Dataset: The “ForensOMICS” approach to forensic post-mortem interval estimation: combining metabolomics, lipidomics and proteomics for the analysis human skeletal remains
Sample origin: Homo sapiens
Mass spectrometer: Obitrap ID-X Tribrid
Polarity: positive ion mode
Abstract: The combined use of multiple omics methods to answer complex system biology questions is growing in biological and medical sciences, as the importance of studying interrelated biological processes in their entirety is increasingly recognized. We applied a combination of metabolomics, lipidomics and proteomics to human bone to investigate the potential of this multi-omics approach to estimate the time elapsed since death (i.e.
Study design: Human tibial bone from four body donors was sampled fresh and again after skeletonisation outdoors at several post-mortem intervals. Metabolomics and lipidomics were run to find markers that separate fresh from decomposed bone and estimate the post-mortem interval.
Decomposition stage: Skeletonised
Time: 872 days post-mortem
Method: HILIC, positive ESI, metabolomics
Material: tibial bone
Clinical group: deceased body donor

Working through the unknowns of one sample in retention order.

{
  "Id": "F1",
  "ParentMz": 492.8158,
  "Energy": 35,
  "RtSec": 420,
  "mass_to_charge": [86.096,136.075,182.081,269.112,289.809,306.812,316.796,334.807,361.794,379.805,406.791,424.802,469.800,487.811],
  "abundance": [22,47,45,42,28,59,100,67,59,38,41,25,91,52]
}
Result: Likely inorganic or metal-containing ion. Confidence 0.80.

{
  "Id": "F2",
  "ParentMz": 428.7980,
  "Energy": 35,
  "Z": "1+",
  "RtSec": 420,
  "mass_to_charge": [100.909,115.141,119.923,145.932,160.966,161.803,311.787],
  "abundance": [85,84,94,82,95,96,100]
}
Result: Likely inorganic or metal-containing ion. Confidence 0.65.

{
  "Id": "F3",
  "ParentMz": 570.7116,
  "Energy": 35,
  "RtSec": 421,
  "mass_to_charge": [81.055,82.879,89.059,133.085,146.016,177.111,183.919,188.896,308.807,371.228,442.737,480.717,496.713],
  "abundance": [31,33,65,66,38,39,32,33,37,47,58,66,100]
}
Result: Likely inorganic or metal-containing ion. This scan alone may not settle the call. Confidence 0.78.

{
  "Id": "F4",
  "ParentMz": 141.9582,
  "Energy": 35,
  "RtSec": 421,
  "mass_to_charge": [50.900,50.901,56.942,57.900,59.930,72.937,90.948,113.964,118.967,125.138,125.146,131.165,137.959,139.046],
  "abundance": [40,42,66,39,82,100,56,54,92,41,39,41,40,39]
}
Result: Likely inorganic or metal-containing ion. Confidence 0.65.

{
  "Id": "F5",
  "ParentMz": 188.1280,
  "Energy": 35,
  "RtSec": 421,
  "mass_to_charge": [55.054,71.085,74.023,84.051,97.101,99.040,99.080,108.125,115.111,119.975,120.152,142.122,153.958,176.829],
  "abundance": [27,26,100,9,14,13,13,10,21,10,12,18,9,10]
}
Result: Neutral losses: CH2O2 to 142.122. Tentatively 2-amino-4-oxononanoic acid, CCCCCC(=O)CC(N)C(=O)O (C9H17NO3, [M+H]+). Likely class: Carboxylic acids and derivatives. Confidence 0.66.
Structure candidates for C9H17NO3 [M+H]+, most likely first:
  0.66 2-amino-4-oxononanoic acid, CCCCCC(=O)CC(N)C(=O)O
  0.34 something else

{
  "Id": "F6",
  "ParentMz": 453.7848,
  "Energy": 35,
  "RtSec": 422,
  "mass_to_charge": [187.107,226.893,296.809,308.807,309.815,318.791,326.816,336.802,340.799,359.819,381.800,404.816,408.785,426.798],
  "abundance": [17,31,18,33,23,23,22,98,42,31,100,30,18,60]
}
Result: Likely inorganic or metal-containing ion. Confidence 0.80.

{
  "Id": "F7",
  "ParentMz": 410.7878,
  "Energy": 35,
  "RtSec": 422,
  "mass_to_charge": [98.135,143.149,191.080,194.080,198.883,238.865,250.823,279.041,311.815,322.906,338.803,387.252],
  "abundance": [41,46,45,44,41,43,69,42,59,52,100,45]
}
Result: Likely inorganic or metal-containing ion. This scan alone may not settle the call. Confidence 0.78.

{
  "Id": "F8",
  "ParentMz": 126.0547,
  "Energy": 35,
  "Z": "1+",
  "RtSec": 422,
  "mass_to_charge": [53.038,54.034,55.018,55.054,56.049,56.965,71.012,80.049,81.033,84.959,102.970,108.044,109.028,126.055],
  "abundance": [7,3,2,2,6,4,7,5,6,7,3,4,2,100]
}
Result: Neutral losses: NH3 to 109.028, H2O to 108.044, CH3NO to 81.033, CH2O2 to 80.049. Ion C6H8NO2+, likely [M+H]+ of C6H7NO2; structure open. Confidence 0.79.
Structure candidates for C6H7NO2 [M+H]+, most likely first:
  0.09 7-methyl-4H-1,4-oxazepin-5-one, CC1=CC(=O)NC=CO1
  0.06 2-methyl-4H-1,4-oxazepin-5-one, CC1=CNC(=O)C=CO1
  0.04 Cc1occc(=O)c1N (in silico)
  0.03 2-methyl-1,4-oxazepin-6-ol, CC1=CN=CC(O)=CO1
  0.03 Cc1c(N)occc1=O (in silico)
  0.75 something else

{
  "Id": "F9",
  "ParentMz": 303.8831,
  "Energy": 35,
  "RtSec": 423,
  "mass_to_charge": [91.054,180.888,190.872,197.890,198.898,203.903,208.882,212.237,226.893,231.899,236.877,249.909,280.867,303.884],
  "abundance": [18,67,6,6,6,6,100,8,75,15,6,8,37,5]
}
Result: Likely inorganic or metal-containing ion. Confidence 0.80.

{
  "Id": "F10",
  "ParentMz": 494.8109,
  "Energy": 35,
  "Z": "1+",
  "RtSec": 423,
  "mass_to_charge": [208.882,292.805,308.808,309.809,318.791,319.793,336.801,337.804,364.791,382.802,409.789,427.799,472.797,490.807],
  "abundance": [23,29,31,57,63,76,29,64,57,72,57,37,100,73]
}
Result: Likely inorganic or metal-containing ion. Confidence 0.80.

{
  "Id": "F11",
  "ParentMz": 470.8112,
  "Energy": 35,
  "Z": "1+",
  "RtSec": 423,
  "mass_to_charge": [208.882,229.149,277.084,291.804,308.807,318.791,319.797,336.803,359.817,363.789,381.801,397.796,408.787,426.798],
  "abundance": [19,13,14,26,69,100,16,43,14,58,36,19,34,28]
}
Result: Likely inorganic or metal-containing ion. Confidence 0.80.

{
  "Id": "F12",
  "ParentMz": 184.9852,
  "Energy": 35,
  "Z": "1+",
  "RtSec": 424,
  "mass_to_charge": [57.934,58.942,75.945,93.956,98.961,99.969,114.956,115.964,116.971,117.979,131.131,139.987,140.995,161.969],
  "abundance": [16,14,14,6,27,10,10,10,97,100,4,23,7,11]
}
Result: Likely inorganic or metal-containing ion. Confidence 0.80.

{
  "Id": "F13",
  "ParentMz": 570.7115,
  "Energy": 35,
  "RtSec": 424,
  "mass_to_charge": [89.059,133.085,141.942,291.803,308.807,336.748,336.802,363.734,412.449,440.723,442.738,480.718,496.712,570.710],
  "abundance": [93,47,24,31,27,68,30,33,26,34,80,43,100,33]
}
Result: Likely inorganic or metal-containing ion. Confidence 0.80.

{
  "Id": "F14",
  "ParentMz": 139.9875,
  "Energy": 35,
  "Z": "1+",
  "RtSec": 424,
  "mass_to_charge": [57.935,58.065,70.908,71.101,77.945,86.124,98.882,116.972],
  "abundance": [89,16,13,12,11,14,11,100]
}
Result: Likely inorganic or metal-containing ion. This scan alone may not settle the call. Confidence 0.78.

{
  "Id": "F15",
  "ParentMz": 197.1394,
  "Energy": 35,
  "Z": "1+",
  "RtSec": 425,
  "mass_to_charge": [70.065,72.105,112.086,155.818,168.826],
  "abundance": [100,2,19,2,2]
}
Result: Best ion formula, uncertain: C9H17N4O+. Confidence 0.84.

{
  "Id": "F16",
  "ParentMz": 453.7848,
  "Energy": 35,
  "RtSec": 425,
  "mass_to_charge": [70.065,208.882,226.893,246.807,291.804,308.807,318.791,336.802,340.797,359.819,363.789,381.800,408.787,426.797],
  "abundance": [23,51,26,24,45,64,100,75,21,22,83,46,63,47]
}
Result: Likely inorganic or metal-containing ion. Confidence 0.80.

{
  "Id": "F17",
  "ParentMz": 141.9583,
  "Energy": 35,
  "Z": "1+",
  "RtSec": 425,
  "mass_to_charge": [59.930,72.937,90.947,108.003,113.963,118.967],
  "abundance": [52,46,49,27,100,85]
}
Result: Likely inorganic or metal-containing ion. Confidence 0.80.

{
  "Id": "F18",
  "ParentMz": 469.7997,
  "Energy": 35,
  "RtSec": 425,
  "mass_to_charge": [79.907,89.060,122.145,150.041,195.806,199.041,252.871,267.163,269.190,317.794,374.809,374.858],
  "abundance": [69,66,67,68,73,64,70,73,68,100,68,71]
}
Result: Likely inorganic or metal-containing ion. This scan alone may not settle the call. Confidence 0.78.

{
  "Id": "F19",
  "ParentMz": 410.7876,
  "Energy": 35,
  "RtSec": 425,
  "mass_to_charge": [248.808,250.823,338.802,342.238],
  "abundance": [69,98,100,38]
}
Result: Likely inorganic or metal-containing ion. Confidence 0.65.

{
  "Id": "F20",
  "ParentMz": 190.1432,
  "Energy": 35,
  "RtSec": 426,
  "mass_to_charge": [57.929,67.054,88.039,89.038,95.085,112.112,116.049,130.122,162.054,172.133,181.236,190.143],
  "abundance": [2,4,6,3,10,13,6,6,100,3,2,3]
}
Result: Ion C9H20NO3+, likely [M+H]+ of C9H19NO3; structure open. Some main peaks are unassigned, so the spectrum may be mixed. The spectrum may be mixed.

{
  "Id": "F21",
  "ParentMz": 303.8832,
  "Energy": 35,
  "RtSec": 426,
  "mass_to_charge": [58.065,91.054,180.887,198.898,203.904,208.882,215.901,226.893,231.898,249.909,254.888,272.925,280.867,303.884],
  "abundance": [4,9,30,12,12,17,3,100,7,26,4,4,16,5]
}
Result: Likely inorganic or metal-containing ion. Confidence 0.80.

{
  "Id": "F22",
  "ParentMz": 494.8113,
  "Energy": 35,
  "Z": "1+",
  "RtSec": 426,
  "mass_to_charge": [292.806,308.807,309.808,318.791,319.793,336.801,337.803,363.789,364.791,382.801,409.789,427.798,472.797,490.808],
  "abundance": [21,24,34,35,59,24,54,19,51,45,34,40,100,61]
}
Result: Likely inorganic or metal-containing ion. Confidence 0.80.

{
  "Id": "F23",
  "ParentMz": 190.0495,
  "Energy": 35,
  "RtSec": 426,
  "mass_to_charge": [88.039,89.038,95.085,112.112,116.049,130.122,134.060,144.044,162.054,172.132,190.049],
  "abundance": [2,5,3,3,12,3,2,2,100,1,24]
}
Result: Neutral losses: CO to 162.054, C2H2O3 to 116.049. Likely Kynurenic acid, O=C(O)c1cc(=O)c2ccccc2[nH]1 (C10H7NO3, [M+H]+). Confidence 0.81.
Structure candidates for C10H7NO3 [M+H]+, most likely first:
  0.81 Kynurenic acid, O=C(O)c1cc(=O)c2ccccc2[nH]1
  0.03 8-hydroxy-2-quinolinecarboxylic acid, O=C(O)c1ccc2cccc(O)c2n1
  0.16 something else

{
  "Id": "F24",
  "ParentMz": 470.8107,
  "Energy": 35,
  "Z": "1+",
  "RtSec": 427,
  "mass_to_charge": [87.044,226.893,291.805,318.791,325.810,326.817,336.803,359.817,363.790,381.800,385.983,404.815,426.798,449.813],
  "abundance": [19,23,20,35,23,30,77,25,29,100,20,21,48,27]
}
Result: Likely inorganic or metal-containing ion. Confidence 0.80.

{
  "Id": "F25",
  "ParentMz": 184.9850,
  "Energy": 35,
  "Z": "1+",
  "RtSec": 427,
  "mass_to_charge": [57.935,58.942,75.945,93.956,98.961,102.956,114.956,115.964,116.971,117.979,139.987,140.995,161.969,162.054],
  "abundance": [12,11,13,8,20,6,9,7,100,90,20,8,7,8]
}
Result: Likely inorganic or metal-containing ion. Confidence 0.80.

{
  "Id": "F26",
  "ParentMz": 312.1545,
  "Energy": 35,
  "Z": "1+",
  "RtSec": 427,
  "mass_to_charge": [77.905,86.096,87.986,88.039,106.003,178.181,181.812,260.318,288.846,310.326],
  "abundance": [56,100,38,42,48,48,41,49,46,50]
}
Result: Best ion formula, uncertain: C14H22N3O5+. This scan alone may not settle the call. Some main peaks are unassigned, so the spectrum may be mixed.

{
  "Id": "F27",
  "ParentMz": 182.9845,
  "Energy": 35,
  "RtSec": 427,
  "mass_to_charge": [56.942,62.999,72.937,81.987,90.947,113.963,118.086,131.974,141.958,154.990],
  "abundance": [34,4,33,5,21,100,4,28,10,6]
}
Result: Likely inorganic or metal-containing ion. Confidence 0.80.

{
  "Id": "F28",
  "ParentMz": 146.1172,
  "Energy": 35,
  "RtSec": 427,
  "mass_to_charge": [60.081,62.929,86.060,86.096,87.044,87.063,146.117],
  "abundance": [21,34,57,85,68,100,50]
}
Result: Neutral losses: C3H9N to 87.044, C2H4O2 to 86.096. The ion is C7H16NO2+. Likely class: Carboxylic acids and derivatives. Confidence 1.00.

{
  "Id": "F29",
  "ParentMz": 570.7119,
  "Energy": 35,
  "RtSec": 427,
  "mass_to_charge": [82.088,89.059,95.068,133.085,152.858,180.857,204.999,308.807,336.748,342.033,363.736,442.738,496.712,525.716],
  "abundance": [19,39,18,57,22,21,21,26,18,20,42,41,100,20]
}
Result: No formula scored well. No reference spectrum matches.
